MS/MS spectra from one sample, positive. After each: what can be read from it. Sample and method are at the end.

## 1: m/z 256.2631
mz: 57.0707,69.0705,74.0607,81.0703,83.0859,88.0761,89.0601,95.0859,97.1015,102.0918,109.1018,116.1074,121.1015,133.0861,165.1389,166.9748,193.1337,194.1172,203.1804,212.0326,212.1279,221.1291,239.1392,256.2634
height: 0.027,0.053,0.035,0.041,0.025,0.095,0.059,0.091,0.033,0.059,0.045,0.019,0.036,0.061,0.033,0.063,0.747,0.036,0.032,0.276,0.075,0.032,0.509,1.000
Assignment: Ion formula probably C16H34NO+. Some main peaks are unassigned, so the spectrum may be mixed. The spectrum may be mixed. Eluted at 1380 s. Energy setting: 35.

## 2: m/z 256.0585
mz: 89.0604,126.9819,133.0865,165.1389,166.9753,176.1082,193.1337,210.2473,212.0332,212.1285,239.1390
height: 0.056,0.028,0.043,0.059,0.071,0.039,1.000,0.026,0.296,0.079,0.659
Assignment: Fragments with one fitting formula: 89.0604 C4H9O2+. The spectrum may be mixed. Eluted at 1473 s. Energy setting: 35.

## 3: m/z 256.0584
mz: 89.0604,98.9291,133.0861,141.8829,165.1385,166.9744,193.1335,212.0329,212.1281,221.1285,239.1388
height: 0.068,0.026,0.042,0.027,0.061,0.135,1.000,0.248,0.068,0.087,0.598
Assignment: Fragments with one fitting formula: 89.0604 C4H9O2+. The spectrum may be mixed. Eluted at 1512 s. Energy setting: 35.

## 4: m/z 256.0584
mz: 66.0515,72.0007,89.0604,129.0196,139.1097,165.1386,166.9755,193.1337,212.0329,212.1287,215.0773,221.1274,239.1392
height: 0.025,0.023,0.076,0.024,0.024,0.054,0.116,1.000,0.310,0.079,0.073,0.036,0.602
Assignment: Fragments with one fitting formula: 89.0604 C4H9O2+. The spectrum may be mixed. Eluted at 1561 s. Energy setting: 35.

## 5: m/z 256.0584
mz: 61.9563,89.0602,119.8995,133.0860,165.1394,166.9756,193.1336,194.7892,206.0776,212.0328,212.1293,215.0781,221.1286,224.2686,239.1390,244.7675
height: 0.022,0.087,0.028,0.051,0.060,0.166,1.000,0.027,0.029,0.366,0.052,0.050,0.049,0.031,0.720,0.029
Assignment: Fragments with one fitting formula: 89.0602 C4H9O2+. The spectrum may be mixed. Eluted at 1585 s. Energy setting: 35.

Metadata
Organism or sample type: Mus musculus
MS platform: Thermo Q Exactive Orbitrap
This injection: genotype: Akita diabetic dam; time: embryonic day 10; health: diabetic pregnancy (hyperglycemic); treatment: 13C-glucose infusion of dam for 3 hours; material: fetal heart; chromatography: HILIC; SeQuant ZIC-HILIC (150 x 2.1mm,5um)
Title: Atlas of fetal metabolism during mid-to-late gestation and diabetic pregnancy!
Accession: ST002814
